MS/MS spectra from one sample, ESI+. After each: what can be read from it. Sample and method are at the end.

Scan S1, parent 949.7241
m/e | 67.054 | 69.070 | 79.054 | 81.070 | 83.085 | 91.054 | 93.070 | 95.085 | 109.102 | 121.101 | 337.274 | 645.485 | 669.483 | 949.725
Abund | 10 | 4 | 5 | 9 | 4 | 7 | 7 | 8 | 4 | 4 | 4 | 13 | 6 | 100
ion | C5H7+ | C5H9+ | C6H7+ | C6H9+ | C6H11+ | C7H7+ | C7H9+ | C7H11+ | C8H13+ | C9H13+ | C21H37O3+ | C41H66NaO4+ | - | C61H98NaO6+ precursor
What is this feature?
Likely formula C61H98O6 ([M+Na]+, ion C61H98NaO6+).

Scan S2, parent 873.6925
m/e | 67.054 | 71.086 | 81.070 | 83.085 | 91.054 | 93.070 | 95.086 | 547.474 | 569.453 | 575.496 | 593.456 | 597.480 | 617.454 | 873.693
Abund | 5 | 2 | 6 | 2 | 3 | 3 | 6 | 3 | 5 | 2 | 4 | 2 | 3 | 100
ion | C5H7+ | C5H11+ | C6H9+ | C6H11+ | C7H7+ | C7H9+ | C7H11+ | C35H63O4+ | C35H62NaO4+ | - | C39H61O4+ | - | C39H62NaO4+ | C55H94NaO6+ precursor
What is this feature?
Best ion formula, uncertain: C55H94NaO6+.

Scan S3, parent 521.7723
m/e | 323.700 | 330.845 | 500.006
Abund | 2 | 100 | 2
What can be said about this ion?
Likely inorganic or metal-containing ion.

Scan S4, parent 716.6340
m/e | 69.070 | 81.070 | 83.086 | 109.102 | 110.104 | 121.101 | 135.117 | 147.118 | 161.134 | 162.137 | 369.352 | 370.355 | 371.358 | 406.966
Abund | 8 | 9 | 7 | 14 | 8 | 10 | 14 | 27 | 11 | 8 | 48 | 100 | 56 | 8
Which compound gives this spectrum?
Composition C49H82NO2+; not identified further.

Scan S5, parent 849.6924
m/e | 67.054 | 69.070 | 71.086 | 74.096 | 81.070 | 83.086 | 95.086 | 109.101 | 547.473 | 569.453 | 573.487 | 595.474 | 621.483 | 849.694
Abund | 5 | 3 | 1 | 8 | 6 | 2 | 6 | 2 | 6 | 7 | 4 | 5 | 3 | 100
ion | C5H7+ | C5H9+ | C5H11+ | - | C6H9+ | C6H11+ | C7H11+ | C8H13+ | C35H63O4+ | C35H62NaO4+ | C37H65O4+ | C39H63O4+ | - | C53H94NaO6+ precursor
Annotation?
Composition C53H94NaO6+; not identified further.

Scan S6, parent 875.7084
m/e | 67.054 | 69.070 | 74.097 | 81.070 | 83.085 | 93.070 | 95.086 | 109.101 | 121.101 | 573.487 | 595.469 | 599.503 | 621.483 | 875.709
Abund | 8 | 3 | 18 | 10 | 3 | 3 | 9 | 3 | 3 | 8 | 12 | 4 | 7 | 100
ion | C5H7+ | C5H9+ | - | C6H9+ | C6H11+ | C7H9+ | C7H11+ | C8H13+ | C9H13+ | - | C37H64NaO4+ | - | - | C55H96NaO6+ precursor
Best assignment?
Composition C55H96NaO6+; not identified further.

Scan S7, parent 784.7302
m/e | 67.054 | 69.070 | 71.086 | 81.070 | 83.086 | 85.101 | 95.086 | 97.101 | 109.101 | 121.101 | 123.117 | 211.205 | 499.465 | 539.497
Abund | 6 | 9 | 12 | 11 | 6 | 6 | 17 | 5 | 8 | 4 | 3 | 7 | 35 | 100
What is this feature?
Low-mass fragments fit 109.101 C8H13+, 95.086 C7H11+, 85.101 C6H13+, 83.086 C6H11+, 81.070 C6H9+, 71.086 C5H11+, 69.070 C5H9+, 67.054 C5H7+.

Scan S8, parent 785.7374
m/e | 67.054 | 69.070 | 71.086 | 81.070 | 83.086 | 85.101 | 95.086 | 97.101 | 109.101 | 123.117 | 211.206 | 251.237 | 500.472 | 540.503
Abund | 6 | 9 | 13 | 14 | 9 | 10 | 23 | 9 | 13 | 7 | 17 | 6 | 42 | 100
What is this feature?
Low-mass fragments fit 123.117 C9H15+, 109.101 C8H13+, 97.101 C7H13+, 95.086 C7H11+, 85.101 C6H13+, 83.086 C6H11+, 81.070 C6H9+, 71.086 C5H11+, 69.070 C5H9+, 67.054 C5H7+.

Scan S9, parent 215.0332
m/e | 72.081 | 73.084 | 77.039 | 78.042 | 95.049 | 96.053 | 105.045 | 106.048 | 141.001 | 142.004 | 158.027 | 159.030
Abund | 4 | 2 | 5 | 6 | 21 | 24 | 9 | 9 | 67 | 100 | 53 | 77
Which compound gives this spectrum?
Low-mass fragments fit 105.045 C6H5N2+, 95.049 C6H7O+, 77.039 C6H5+.

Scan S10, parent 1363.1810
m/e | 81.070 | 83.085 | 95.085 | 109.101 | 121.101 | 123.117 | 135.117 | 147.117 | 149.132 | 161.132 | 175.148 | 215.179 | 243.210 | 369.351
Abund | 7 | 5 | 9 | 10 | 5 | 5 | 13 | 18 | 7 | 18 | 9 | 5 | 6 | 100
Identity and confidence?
Low-mass fragments fit 161.132 C12H17+, 149.132 C11H17+, 147.117 C11H15+, 135.117 C10H15+, 121.101 C9H13+, 109.101 C8H13+, 95.085 C7H11+, 83.085 C6H11+, 81.070 C6H9+.

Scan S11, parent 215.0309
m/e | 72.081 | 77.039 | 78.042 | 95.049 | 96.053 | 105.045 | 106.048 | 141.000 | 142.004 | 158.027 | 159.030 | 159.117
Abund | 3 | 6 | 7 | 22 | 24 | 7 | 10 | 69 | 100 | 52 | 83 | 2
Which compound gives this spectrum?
Low-mass fragments fit 95.049 C6H7O+, 77.039 C6H5+.

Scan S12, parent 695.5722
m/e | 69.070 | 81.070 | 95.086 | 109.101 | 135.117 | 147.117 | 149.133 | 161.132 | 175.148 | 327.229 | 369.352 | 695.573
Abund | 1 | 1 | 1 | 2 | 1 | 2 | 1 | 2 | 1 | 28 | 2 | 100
ion | - | - | - | C8H13+ | C10H15+ | C11H15+ | C11H17+ | C12H17+ | - | C20H32NaO2+ | C27H45+ | C47H76NaO2+ precursor
Annotation?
Probably CE 20:4, C47H76O2, as [M+Na]+.

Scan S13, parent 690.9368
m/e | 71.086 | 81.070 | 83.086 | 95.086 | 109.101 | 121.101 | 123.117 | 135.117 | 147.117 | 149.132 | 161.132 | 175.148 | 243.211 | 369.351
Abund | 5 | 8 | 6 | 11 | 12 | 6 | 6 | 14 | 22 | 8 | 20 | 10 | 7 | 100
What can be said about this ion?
Low-mass fragments fit 161.132 C12H17+, 149.132 C11H17+, 147.117 C11H15+, 135.117 C10H15+, 123.117 C9H15+, 121.101 C9H13+, 109.101 C8H13+, 95.086 C7H11+, 83.086 C6H11+, 81.070 C6H9+, 71.086 C5H11+.

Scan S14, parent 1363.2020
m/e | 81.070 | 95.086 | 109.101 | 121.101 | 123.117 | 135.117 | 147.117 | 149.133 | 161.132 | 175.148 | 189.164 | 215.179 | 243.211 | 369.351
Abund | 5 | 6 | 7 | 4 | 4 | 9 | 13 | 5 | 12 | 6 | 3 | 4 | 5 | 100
ion | C6H9+ | C7H11+ | C8H13+ | - | - | C10H15+ | C11H15+ | C11H17+ | C12H17+ | C13H19+ | - | - | C18H27+ | C27H45+
Annotation?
Probably CE 20:4, C47H76O2, as [2M+NH4]+. This ion alone may not settle the call.

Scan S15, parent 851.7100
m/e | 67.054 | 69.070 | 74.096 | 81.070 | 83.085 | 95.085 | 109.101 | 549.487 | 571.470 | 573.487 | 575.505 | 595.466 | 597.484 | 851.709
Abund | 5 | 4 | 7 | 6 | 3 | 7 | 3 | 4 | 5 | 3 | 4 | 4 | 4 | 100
ion | C5H7+ | C5H9+ | - | C6H9+ | C6H11+ | C7H11+ | C8H13+ | - | C35H64NaO4+ | - | C37H67O4+ | - | C37H66NaO4+ | C53H96NaO6+ precursor
Annotation?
Best ion formula, uncertain: C53H96NaO6+.

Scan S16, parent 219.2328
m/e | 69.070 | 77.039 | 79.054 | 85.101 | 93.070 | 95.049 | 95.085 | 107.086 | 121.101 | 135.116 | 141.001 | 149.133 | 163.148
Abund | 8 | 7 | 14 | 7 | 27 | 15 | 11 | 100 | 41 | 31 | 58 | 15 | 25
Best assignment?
No confident match or formula.

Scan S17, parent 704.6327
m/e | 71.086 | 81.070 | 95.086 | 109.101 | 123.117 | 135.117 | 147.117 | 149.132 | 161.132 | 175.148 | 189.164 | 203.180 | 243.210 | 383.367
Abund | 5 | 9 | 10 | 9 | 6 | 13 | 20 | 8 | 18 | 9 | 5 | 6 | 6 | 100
ion | C5H11+ | C6H9+ | C7H11+ | C8H13+ | C9H15+ | C10H15+ | C11H15+ | C11H17+ | C12H17+ | C13H19+ | C14H21+ | C15H23+ | C18H27+ | C28H47+
What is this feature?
Likely formula C48H78O2 ([M+NH4]+, ion C48H82NO2+). Class: Steroids and steroid derivatives.
Candidates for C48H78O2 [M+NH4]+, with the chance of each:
- CCCCCC=CCC=CCC=CCCCCCCC(=O)OC1CCC2(C)C(=CCC3C2CCC2(C)C(C(C)C=CC(C)C(C)C)CCC32)C1: 0.11
- CCC=CCC=CCC=CCC=CCCCCCC(=O)OC1CCC2(C)C(=CCC3C2CCC2(C)C(C(C)CCC(CC)C(C)C)CCC32)C1: 0.04
- something else: 0.85

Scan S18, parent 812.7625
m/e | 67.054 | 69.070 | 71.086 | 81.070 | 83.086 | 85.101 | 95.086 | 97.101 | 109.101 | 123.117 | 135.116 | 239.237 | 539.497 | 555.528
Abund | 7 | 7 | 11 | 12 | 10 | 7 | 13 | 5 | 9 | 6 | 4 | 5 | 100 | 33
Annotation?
Low-mass fragments fit 123.117 C9H15+, 109.101 C8H13+, 95.086 C7H11+, 85.101 C6H13+, 83.086 C6H11+, 81.070 C6H9+, 71.086 C5H11+, 69.070 C5H9+, 67.054 C5H7+.

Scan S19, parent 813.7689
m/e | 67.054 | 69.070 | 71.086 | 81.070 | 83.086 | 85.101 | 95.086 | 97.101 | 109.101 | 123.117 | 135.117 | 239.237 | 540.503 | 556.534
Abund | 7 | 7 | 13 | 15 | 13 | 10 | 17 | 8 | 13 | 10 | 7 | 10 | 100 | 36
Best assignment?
Low-mass fragments fit 135.117 C10H15+, 123.117 C9H15+, 109.101 C8H13+, 97.101 C7H13+, 95.086 C7H11+, 85.101 C6H13+, 83.086 C6H11+, 81.070 C6H9+, 71.086 C5H11+, 69.070 C5H9+, 67.054 C5H7+.

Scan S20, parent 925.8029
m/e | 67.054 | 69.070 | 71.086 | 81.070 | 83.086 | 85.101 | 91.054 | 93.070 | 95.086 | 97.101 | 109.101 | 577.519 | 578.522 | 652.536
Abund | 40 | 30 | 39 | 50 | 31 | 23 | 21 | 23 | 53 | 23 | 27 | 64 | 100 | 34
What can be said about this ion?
Composition C59H106NO6+; not identified further. What was isolated is the M+1 isotope of that ion.

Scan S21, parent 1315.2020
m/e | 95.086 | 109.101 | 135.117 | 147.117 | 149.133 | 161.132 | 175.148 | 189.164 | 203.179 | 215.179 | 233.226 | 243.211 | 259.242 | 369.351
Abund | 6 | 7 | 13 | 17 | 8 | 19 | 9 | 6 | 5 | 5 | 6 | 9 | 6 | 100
ion | C7H11+ | C8H13+ | C10H15+ | C11H15+ | C11H17+ | C12H17+ | C13H19+ | C14H21+ | C15H23+ | C16H23+ | C17H29+ | C18H27+ | C19H31+ | C27H45+
What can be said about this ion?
Probably CE 18:2, C45H76O2, as [2M+NH4]+. This ion alone may not settle the call.

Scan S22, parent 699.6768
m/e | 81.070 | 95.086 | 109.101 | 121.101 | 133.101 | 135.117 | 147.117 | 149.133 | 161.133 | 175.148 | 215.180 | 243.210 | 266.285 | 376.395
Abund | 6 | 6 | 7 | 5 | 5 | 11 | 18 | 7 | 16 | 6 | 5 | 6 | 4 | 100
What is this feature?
Low-mass fragments fit 161.133 C12H17+, 149.133 C11H17+, 147.117 C11H15+, 135.117 C10H15+, 109.101 C8H13+, 95.086 C7H11+, 81.070 C6H9+.

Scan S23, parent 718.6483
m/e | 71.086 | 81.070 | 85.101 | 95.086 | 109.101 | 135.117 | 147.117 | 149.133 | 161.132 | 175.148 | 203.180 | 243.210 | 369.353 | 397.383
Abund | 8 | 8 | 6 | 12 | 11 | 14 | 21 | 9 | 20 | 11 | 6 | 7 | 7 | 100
ion | C5H11+ | C6H9+ | C6H13+ | C7H11+ | C8H13+ | C10H15+ | C11H15+ | C11H17+ | C12H17+ | C13H19+ | C15H23+ | C18H27+ | C27H45+ | C29H49+
What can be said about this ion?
Likely SE 29:1/20:4, CCC=CCC=CCC=CCC=CCCCCCCC(=O)OC1CCC2(C)C(=CCC3C2CCC2(C)C(C(C)CCC(CC)C(C)C)CCC32)C1 or a close isomer (C49H80O2, [M+NH4]+).
Candidates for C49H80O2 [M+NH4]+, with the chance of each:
- SE 29:1/20:4, CCC=CCC=CCC=CCC=CCCCCCCC(=O)OC1CCC2(C)C(=CCC3C2CCC2(C)C(C(C)CCC(CC)C(C)C)CCC32)C1: 0.44
- CCCCCC=CC=CC=CC=CCCCCCCCC(=O)OC1CCC2(C)C(=CCC3C2CCC2(C)C(C(C)CCC(C)C(C)C)CCC32)C1: 0.06
- CCCCCCCCCC=CC=CC=CC=CC=CC(=O)OCCC(CCC(C)C1CCC2C3CCC4CCCCC4(C)C3CCC12C)C(C)C: 0.03
- something else: 0.47

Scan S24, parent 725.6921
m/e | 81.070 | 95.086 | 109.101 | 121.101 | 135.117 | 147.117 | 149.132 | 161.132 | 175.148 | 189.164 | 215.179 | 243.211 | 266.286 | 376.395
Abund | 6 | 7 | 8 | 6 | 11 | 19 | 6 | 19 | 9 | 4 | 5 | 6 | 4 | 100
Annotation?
Low-mass fragments fit 161.132 C12H17+, 149.132 C11H17+, 147.117 C11H15+, 135.117 C10H15+, 121.101 C9H13+, 109.101 C8H13+, 95.086 C7H11+, 81.070 C6H9+.

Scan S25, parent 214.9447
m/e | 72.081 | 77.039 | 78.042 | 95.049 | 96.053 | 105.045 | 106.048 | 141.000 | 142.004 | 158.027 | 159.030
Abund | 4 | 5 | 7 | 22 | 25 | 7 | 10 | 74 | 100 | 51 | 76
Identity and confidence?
No confident match or formula.

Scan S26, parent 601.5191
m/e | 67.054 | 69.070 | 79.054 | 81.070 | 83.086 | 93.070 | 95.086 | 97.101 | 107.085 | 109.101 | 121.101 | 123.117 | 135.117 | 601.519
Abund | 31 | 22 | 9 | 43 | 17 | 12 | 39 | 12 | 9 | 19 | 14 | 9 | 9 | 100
ion | C5H7+ | C5H9+ | C6H7+ | C6H9+ | C6H11+ | C7H9+ | C7H11+ | C7H13+ | C8H11+ | C8H13+ | C9H13+ | C9H15+ | C10H15+ | C39H69O4+ precursor
Best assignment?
Likely formula C39H70O5 ([M+H-H2O]+, ion C39H69O4+).

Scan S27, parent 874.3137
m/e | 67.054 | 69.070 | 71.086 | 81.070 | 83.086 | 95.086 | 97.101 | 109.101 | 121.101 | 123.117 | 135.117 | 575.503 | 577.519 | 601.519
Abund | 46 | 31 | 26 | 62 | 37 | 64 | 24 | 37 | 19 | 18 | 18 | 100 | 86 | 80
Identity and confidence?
Low-mass fragments fit 135.117 C10H15+, 123.117 C9H15+, 121.101 C9H13+, 109.101 C8H13+, 97.101 C7H13+, 95.086 C7H11+, 83.086 C6H11+, 81.070 C6H9+, 71.086 C5H11+, 69.070 C5H9+, 67.054 C5H7+.

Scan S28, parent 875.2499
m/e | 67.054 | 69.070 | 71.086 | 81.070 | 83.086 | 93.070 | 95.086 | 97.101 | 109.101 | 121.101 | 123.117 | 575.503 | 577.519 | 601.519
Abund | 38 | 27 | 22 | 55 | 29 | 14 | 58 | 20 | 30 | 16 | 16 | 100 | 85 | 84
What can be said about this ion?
Low-mass fragments fit 123.117 C9H15+, 121.101 C9H13+, 109.101 C8H13+, 97.101 C7H13+, 95.086 C7H11+, 93.070 C7H9+, 83.086 C6H11+, 81.070 C6H9+, 71.086 C5H11+, 69.070 C5H9+, 67.054 C5H7+.

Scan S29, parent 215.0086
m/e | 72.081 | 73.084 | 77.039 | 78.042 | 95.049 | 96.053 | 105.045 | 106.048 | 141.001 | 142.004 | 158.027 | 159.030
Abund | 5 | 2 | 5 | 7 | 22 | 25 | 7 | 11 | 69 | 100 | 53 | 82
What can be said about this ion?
Low-mass fragments fit 95.049 C6H7O+.
